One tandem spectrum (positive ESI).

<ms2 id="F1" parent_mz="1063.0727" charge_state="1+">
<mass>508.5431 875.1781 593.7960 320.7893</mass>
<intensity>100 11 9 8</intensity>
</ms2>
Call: Ion formula probably C69H140NO5+. Estimated probability 0.53.
Fragment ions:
  m/z 508.5431 C34H70NO+

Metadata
Source: Homo sapiens
Mass spectrometer: Thermo Q Exactive Orbitrap
Study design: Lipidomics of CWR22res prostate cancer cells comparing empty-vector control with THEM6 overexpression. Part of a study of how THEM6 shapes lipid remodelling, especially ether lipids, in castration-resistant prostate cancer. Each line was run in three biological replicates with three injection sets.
Extract: butanol-methanol 1:1
Strain: CWR22res
Material: prostate cancer cells
Genotype: empty vector control
Sample: condition: CWR22res_EV
Dataset: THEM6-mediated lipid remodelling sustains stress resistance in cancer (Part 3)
